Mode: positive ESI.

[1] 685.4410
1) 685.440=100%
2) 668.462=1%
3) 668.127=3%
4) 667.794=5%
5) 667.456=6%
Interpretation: Composition C42H63NaO4P+; not identified further. Another ion of the same compound would help confirm this. Elutes at 11.5 min.

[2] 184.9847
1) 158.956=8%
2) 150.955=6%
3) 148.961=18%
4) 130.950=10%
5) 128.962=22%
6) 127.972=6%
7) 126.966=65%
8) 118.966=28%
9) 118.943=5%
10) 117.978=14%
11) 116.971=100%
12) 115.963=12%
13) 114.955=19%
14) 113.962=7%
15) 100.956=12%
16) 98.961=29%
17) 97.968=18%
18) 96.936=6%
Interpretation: Likely inorganic or metal-containing ion. Elutes at 12.2 min.

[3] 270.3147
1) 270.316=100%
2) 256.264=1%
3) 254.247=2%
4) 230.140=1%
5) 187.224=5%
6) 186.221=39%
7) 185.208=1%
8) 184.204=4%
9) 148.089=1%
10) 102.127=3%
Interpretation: Composition C18H40N+; not identified further. Class: Organonitrogen compounds. A better scan would help confirm this. Elutes at 12.2 min.
Annotated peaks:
  270.316 = C18H40N+ (precursor)
  186.221 = C12H28N+ loss of C6H12
  102.127 = C6H16N+ loss of C12H24

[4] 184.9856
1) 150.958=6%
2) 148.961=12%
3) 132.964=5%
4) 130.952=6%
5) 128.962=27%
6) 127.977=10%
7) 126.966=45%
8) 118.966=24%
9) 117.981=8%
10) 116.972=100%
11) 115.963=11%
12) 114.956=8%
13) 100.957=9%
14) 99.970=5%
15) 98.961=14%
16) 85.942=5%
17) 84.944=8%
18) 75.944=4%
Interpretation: Likely inorganic or metal-containing ion. Elutes at 11.4 min.

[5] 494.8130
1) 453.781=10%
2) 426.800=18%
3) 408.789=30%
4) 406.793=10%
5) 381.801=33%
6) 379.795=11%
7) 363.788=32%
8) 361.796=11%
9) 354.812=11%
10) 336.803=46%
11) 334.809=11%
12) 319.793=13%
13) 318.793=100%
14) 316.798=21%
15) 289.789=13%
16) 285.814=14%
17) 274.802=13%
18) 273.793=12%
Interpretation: Likely inorganic or metal-containing ion. Elutes at 10.9 min.

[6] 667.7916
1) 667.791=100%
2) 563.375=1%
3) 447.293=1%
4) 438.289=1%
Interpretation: Likely inorganic or metal-containing ion. A better scan would help confirm this. Elutes at 11.3 min.

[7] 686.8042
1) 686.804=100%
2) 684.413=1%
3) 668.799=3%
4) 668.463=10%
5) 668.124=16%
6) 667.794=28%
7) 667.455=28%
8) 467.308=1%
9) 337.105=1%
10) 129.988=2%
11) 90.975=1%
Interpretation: Likely inorganic or metal-containing ion. A better scan would help confirm this. Elutes at 11.5 min.

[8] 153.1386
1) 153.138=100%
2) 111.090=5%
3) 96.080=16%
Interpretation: Composition C9H17N2+; not identified further. A better scan would help confirm this. Elutes at 11.7 min.
Annotated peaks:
  153.138 = C9H17N2+ (precursor)
  96.080 = C6H10N+ loss of C3H7N

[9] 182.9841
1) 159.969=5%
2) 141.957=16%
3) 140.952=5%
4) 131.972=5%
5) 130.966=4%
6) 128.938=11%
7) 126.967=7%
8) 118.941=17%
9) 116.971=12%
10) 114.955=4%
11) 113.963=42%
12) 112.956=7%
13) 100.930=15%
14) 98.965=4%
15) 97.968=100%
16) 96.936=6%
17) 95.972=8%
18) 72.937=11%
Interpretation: Likely inorganic or metal-containing ion. Elutes at 12.4 min.

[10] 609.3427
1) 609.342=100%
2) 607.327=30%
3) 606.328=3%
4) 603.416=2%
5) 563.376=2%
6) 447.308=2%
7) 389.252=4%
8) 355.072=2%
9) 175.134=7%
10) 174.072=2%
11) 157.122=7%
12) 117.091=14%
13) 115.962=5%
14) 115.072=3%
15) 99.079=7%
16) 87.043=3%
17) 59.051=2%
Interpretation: Likely siloxane background ion. A better scan would help confirm this. Elutes at 10.9 min.

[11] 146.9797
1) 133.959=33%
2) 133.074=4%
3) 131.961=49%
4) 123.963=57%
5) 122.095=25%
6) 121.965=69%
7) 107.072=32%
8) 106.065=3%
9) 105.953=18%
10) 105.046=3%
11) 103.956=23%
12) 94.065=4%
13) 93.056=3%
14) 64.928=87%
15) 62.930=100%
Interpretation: Likely inorganic or metal-containing ion. Elutes at 12.2 min.

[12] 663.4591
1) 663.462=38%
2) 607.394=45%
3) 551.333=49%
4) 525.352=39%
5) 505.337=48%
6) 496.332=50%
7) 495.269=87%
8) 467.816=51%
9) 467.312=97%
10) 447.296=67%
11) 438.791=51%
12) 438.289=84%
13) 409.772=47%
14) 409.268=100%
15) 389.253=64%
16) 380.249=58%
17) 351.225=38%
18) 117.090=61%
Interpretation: Tentative composition C42H64O4P+. A better scan would help confirm this. Elutes at 11.5 min.

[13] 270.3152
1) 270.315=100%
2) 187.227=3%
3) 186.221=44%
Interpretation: Composition C18H40N+; not identified further. Class: Organonitrogen compounds. Elutes at 12.1 min.
Annotated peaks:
  270.315 = C18H40N+ (precursor)
  186.221 = C12H28N+ loss of C6H12

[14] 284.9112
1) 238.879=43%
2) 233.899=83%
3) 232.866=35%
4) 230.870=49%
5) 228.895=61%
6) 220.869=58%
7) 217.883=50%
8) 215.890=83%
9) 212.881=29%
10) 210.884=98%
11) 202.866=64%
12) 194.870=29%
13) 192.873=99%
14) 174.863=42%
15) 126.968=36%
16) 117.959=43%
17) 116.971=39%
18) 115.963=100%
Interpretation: Likely inorganic or metal-containing ion. Elutes at 11.0 min.

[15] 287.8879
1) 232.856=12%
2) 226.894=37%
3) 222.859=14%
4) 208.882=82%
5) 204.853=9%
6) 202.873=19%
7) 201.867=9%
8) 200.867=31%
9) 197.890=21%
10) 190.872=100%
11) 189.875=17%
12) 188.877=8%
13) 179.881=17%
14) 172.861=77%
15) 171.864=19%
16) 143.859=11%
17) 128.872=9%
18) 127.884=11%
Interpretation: Likely inorganic or metal-containing ion. Elutes at 12.4 min.

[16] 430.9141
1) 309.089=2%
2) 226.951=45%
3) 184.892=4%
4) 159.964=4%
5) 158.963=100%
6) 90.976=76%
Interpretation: Likely inorganic or metal-containing ion. Elutes at 12.2 min.

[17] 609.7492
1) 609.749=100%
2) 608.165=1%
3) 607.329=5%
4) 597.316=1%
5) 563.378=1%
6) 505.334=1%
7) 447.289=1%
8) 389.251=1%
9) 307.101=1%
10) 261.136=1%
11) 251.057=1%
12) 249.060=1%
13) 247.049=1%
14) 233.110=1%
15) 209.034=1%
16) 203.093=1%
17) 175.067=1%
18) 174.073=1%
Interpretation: Likely siloxane background ion. A better scan would help confirm this. Elutes at 10.6 min.

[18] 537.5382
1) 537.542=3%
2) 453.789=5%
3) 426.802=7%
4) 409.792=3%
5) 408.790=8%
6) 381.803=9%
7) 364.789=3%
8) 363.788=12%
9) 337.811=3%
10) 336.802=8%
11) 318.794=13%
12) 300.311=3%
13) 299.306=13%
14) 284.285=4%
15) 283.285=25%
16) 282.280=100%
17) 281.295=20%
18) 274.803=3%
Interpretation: Tentatively N-[2-(hexadecanoylamino)ethyl]hexadecanamide, CCCCCCCCCCCCCCCC(=O)NCCNC(=O)CCCCCCCCCCCCCCC or a related isomer (C34H68N2O2, [M+H]+). Class: Fatty Acyls. Elutes at 11.4 min.
Annotated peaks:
  537.542 = C34H69N2O2+ (precursor)
  299.306 = C18H39N2O+
  282.280 = C18H36NO+
  281.295 = C18H37N2+
Ranked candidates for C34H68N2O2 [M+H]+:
  0.65 N-[2-(hexadecanoylamino)ethyl]hexadecanamide, CCCCCCCCCCCCCCCC(=O)NCCNC(=O)CCCCCCCCCCCCCCC
  0.35 not listed

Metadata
Species: Homo sapiens
Instrument: maXis
Sample metadata: treatment: after probiotic supplement; material: rectal swab; clinical group: pregnant; method: C18 RP-UHPLC, positive, Bruker maXis Impact
Project: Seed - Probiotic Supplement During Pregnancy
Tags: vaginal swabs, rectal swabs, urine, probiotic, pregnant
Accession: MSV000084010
